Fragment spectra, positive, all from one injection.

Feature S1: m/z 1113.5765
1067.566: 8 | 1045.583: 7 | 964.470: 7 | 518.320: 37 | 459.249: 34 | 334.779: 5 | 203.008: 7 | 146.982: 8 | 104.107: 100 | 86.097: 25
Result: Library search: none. No confident formula. Low-mass fragments fit 104.107 C5H14NO+, 86.097 C5H12N+. Retention 1.7 min.

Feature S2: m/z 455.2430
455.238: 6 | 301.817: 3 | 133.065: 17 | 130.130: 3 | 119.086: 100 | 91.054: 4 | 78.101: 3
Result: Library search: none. Ranked ion formulas (unconfirmed): C27H35O6+, score 0.53; C28H31N4O2+, score 0.28. Assuming C27H35O6+: peaks explained: 133.065 C9H9O+, 119.086 C9H11+. Retention 1.1 min.

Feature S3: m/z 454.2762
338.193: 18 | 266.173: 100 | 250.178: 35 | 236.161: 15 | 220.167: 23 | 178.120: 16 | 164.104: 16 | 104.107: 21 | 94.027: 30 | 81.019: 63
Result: Assigned ions: 266.173 C13H25NNaO3+, 250.178 C13H25NNaO2+, 81.019 CH5O4+. Best ion formula, uncertain: C22H41NNaO7+. (p = 0.59). Retention 1.3 min.

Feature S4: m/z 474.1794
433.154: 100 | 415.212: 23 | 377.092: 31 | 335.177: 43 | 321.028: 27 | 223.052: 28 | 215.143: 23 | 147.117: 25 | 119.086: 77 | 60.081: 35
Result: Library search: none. Ranked ion formulas (unconfirmed): C21H32NO9S+, score 0.10. Low-mass fragments fit 147.117 C11H15+, 119.086 C9H11+, 60.081 C3H10N+. Retention 1.4 min.

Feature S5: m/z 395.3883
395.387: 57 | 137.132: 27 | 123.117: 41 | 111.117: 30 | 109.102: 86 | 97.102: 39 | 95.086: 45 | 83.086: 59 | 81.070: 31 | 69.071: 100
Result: Likely formula C26H50O2 ([M+H]+, ion C26H51O2+). This scan alone may not settle the call. (p = 0.72). Retention 3.0 min.

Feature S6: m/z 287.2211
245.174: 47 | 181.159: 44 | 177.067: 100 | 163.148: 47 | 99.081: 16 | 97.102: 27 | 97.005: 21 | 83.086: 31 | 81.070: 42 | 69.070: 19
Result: Fragments: 181.159 C12H21O+, 83.086 C6H11+, 81.070 C6H9+. Composition C16H31O4+; not identified further. Retention 2.6 min.

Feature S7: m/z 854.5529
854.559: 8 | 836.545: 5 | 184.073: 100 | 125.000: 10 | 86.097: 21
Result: Fragment formulas: 836.545 C46H79NO10P+, 184.073 C5H15NO4P+, 125.000 C2H6O4P+, 86.097 C5H12N+. Tentatively the lipid PC 38:6;O3 (C46H80NO11P, [M+H]+). (p = 0.64). Retention 2.6 min.

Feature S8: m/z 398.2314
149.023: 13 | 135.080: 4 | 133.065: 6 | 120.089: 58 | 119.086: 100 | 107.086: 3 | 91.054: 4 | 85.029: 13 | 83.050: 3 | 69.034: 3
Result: Fragments: 149.023 C8H5O3+, 119.086 C9H11+, 85.029 C4H5O2+. Best ion formula, uncertain: C24H32NO4+. (p = 0.56). Retention 1.3 min.

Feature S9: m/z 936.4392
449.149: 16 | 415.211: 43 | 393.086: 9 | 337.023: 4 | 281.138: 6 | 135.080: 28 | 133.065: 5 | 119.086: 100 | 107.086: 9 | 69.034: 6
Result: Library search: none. No confident formula. Low-mass fragments fit 119.086 C9H11+, 107.086 C8H11+, 69.034 C4H5O+. Retention 0.8 min.

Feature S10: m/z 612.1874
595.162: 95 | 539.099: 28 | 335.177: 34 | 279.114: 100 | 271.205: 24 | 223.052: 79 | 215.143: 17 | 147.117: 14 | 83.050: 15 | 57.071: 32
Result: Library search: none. No confident formula. Mass differences fit NH3 to 595.162. Low-mass fragments fit 147.117 C11H15+, 83.050 C5H7O+, 57.071 C4H9+. Retention 1.0 min.

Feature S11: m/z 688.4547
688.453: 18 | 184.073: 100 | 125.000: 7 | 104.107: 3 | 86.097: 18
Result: Best ion formula, uncertain: C36H67NO9P+. Likely class: Glycerophospholipids. (p = 0.88). Retention 2.8 min.

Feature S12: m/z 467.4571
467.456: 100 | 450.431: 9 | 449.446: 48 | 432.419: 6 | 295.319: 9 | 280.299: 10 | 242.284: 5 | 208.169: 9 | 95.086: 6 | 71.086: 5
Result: Peaks explained: 450.431 C29H56NO2+, 280.299 C19H38N+, 208.169 C13H22NO+. Composition C29H59N2O2+; not identified further. Retention 3.0 min.

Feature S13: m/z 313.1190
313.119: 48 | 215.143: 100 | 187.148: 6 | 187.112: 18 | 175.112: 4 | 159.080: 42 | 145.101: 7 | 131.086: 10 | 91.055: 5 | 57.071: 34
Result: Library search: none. Ranked ion formulas (unconfirmed): C15H22O5P+, score 0.55. Top candidate: [M+H]+ of C15H21O5P. Assuming C15H22O5P+: assigned ions: 215.143 C15H19O+, 187.112 C13H15O+, 159.080 C11H11O+, 57.071 C4H9+. Mass differences fit H3PO4 to 215.143. Retention 1.0 min.

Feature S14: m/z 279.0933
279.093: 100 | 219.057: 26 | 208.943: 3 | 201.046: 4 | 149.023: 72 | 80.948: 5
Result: Best ion formula, uncertain: C18H16OP+. This spectrum alone may not be enough to confirm it. Retention 3.1 min.

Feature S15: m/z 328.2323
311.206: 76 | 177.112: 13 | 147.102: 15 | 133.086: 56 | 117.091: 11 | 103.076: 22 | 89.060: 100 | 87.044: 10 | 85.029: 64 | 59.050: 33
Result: Fragments: 311.206 C14H31O7+, 89.060 C4H9O2+. [M+NH4]+ of C14H30O7; best candidate, uncertain: COCCOCCOCCOCCOCCOCCOC. Likely class: Organooxygen compounds. (p = 0.57). Retention 0.6 min.
Possible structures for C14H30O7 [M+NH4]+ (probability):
COCCOCCOCCOCCOCCOCCOC: 0.57
something else: 0.43

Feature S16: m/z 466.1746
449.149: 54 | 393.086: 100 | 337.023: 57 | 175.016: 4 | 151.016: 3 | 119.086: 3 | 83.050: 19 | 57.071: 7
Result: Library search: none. Ranked ion formulas (unconfirmed): C19H34NO8P2+, score 0.35. Mass differences fit NH3 to 449.149. Low-mass fragments fit 83.050 C5H7O+, 57.071 C4H9+. Retention 0.9 min.

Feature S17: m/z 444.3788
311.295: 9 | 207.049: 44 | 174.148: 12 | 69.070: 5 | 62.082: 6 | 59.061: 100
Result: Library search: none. No confident formula. Low-mass fragments fit 69.070 C5H9+, 59.061 C2H7N2+. Retention 2.5 min.

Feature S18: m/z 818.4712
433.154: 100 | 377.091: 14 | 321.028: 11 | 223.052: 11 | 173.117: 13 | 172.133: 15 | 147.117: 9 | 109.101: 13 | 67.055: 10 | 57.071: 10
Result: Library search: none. No confident formula. Low-mass fragments fit 147.117 C11H15+, 109.101 C8H13+, 67.055 C5H7+, 57.071 C4H9+. Retention 1.4 min.

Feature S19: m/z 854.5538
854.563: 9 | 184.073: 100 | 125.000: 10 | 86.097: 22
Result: Main product ions: 184.073 C5H15NO4P+, 125.000 C2H6O4P+, 86.097 C5H12N+. Tentatively the lipid PC 38:6;O3 (C46H80NO11P, [M+H]+). (p = 0.64). Retention 3.1 min.

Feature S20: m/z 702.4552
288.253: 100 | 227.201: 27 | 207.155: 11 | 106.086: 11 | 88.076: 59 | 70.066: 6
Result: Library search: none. No confident formula. Low-mass fragments fit 106.086 C4H12NO2+, 88.076 C4H10NO+, 70.066 C4H8N+. Retention 0.8 min.

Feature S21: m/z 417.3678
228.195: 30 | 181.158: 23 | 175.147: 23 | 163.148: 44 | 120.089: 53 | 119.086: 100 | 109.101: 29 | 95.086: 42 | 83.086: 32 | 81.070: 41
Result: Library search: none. No confident formula. Low-mass fragments fit 163.148 C12H19+, 119.086 C9H11+, 95.086 C7H11+, 83.086 C6H11+, 81.070 C6H9+. Retention 2.6 min.

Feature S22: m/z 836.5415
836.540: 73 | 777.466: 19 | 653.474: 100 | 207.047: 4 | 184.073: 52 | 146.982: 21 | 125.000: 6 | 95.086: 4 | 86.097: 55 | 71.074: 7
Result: Main product ions: 653.474 C41H66O4P+, 86.097 C5H12N+. Likely the lipid PC 36:4;O2 (C44H80NO10P, [M+Na]+). (p = 0.74). Retention 3.2 min.

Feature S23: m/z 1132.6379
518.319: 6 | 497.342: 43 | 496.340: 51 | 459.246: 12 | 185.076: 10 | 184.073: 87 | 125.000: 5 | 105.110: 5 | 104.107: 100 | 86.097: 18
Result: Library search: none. No confident formula. Low-mass fragments fit 104.107 C5H14NO+, 86.097 C5H12N+. Retention 1.6 min.

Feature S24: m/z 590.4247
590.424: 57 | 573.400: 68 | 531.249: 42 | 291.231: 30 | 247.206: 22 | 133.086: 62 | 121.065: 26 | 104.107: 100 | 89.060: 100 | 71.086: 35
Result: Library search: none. No confident formula. Mass differences fit NH3 to 573.400. Low-mass fragments fit 121.065 C8H9O+, 104.107 C5H14NO+, 89.060 C4H9O2+, 71.086 C5H11+. Retention 1.2 min.

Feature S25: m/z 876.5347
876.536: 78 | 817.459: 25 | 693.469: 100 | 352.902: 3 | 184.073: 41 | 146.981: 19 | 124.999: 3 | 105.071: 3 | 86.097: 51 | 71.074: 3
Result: Likely the lipid PC 38:6;O3 (C46H80NO11P, [M+Na]+). (p = 0.75). Retention 2.5 min.

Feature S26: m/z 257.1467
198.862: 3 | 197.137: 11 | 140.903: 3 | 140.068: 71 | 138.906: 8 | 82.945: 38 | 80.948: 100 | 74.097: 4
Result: Best ion formula, uncertain: C10H22N2NaO4+. Retention 0.6 min.

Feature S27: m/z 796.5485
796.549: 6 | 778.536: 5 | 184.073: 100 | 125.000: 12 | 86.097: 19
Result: Main product ions: 184.073 C5H15NO4P+, 125.000 C2H6O4P+, 86.097 C5H12N+. Likely formula C44H78NO9P ([M+H]+, ion C44H79NO9P+). Likely class: Glycerophospholipids. (p = 0.80). Retention 3.0 min.

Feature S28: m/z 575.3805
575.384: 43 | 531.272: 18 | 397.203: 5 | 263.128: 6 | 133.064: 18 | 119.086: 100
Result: Likely Antioxidant 1024, CC(C)(C)c1cc(CCC(=O)NNC(=O)CCc2cc(C(C)(C)C)c(O)c(C(C)(C)C)c2)cc(C(C)(C)C)c1O (C34H52N2O4, [M+Na]+). Likely class: Benzene and substituted derivatives. This ion alone may not settle the call. (p = 0.87). Retention 1.3 min.

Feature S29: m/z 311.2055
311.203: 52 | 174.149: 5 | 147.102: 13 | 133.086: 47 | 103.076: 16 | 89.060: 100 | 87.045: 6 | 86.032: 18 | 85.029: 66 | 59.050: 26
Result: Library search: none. Ranked ion formulas (unconfirmed): C14H31O7+, score 0.57. Top candidate: [M+H]+ of C14H30O7. Assuming C14H31O7+: fragment formulas: 133.086 C6H13O3+, 89.060 C4H9O2+, 85.029 C4H5O2+, 59.050 C3H7O+. Retention 0.6 min.

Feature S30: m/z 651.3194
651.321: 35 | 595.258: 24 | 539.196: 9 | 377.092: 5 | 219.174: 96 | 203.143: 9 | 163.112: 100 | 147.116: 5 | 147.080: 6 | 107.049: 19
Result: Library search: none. No confident formula. Mass differences fit C4H8 to 595.258. Low-mass fragments fit 107.049 C7H7O+. Retention 1.3 min.

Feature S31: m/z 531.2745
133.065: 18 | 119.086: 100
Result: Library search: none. Ranked ion formulas (unconfirmed): C33H39O6+, score 0.37; C34H35N4O2+, score 0.10. Low-mass fragments fit 119.086 C9H11+. Retention 2.9 min.

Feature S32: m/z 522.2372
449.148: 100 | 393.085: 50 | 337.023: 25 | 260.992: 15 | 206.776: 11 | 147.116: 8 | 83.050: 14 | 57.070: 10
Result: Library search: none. Ranked ion formulas (unconfirmed): C23H40NO10S+, score 0.13. Low-mass fragments fit 83.050 C5H7O+, 57.070 C4H9+. Retention 0.8 min.

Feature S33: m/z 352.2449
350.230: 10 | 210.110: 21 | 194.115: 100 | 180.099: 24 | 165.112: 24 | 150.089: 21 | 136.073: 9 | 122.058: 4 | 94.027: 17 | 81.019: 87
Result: Assigned ions: 194.115 C9H17NNaO2+, 180.099 C8H15NNaO2+, 165.112 C7H17O4+, 81.019 CH5O4+. Likely formula C18H35NO4 ([M+Na]+, ion C18H35NNaO4+). (p = 0.77). Retention 1.3 min.
Possible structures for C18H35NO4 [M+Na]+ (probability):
CCCCCCCCC1OOC(CCCCCCCC(N)=O)O1 (in silico): 0.19
something else: 0.81

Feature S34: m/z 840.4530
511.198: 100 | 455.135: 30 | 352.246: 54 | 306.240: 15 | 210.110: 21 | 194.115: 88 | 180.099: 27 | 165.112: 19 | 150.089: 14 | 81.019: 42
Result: Fragments: 352.246 C15H34N3O6+, 210.110 C6H16N3O5+, 194.115 C6H16N3O4+, 180.099 C5H14N3O4+. Best ion formula, uncertain: C47H62N5O9+. (p = 0.83). Retention 1.3 min.

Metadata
Sample origin: Homo sapiens
Instrument: Q-Exactive HF
This injection: treatment: after mindfulness training; time: after training
Data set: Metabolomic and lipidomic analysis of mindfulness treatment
